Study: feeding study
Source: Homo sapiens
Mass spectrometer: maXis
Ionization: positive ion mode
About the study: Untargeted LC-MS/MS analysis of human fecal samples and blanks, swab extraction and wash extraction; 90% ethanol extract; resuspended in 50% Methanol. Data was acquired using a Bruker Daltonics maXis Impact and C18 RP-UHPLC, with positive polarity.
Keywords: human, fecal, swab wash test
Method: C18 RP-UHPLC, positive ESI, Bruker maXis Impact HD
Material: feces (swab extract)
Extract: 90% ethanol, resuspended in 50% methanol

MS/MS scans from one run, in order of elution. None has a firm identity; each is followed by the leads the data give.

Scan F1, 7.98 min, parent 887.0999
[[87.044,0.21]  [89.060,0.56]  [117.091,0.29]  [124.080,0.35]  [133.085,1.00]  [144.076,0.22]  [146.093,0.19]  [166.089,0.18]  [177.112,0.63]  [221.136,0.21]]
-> By mass alone: 89.060 C4H9O2+, 87.044 C4H7O2+. Possible markers: 89.060 (polyethylene glycol unit).

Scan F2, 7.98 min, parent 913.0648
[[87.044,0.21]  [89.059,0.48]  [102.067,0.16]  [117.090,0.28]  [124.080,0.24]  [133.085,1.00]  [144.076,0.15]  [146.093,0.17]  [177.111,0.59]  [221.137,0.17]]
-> By mass alone: 89.059 C4H9O2+, 87.044 C4H7O2+. Possible markers: 89.059 (polyethylene glycol unit).

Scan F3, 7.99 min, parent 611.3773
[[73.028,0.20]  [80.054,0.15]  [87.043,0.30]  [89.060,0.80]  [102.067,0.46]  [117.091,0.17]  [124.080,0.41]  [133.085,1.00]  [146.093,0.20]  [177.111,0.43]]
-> By mass alone: 89.060 C4H9O2+, 87.043 C4H7O2+, 73.028 C3H5O2+. Possible markers: 89.060 (polyethylene glycol unit).

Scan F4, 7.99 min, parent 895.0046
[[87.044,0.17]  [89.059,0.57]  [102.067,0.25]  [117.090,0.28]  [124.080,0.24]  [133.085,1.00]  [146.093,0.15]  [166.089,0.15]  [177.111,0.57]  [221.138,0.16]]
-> By mass alone: 89.059 C4H9O2+, 87.044 C4H7O2+. Possible markers: 89.059 (polyethylene glycol unit).

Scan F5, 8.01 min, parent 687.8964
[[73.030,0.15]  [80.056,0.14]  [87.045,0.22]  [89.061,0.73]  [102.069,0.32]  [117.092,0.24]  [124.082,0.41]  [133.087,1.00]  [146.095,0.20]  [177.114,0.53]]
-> By mass alone: 117.092 C6H13O2+, 89.061 C4H9O2+, 87.045 C4H7O2+. Possible markers: 89.061 (polyethylene glycol unit).

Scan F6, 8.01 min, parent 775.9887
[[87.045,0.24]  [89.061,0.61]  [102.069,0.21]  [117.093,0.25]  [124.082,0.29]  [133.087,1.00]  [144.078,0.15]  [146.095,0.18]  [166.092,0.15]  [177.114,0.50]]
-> Unassigned.

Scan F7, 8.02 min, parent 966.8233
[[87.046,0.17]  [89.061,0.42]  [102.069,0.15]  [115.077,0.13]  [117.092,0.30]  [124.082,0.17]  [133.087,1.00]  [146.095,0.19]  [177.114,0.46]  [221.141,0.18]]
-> Unknown.

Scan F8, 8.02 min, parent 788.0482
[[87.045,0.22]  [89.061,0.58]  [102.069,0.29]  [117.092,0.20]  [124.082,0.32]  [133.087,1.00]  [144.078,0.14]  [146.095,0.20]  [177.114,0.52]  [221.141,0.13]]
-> By mass alone: 89.061 C4H9O2+. Possible markers: 89.061 (polyethylene glycol unit).

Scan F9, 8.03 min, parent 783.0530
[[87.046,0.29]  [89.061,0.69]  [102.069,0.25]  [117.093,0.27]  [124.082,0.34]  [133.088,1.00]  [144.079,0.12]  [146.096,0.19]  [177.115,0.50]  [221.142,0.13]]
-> By mass alone: 146.096 C10H12N+.

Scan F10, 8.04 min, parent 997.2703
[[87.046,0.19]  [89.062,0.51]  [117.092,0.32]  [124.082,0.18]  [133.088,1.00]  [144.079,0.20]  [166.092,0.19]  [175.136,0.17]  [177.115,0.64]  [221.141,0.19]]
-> By mass alone: 117.092 C6H13O2+.

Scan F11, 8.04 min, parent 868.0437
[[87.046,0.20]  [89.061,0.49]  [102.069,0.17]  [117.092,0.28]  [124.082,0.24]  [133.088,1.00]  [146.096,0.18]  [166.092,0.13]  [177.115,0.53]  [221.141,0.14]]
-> By mass alone: 146.096 C10H12N+.

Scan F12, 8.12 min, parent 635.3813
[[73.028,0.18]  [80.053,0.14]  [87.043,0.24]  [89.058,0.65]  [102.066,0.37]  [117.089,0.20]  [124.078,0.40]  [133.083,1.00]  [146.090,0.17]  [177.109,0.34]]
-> By mass alone: 89.058 C4H9O2+, 87.043 C4H7O2+, 73.028 C3H5O2+. Possible markers: 89.058 (polyethylene glycol unit).

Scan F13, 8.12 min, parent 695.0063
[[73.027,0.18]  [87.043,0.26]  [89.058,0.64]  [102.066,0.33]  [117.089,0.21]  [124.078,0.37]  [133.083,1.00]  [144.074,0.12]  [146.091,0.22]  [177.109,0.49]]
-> By mass alone: 87.043 C4H7O2+, 73.027 C3H5O2+.

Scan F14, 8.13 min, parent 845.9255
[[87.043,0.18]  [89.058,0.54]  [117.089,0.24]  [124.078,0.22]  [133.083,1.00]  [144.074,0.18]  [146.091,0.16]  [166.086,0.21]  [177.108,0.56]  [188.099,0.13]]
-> Unassigned.

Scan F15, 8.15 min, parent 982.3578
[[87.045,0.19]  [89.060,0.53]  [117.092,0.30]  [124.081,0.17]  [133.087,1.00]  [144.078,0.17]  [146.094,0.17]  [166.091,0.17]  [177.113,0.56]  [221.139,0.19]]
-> By mass alone: 133.087 C6H13O3+, 117.092 C6H13O2+, 89.060 C4H9O2+, 87.045 C4H7O2+. Possible markers: 133.087 (polyethylene glycol unit), 89.060 (polyethylene glycol unit).
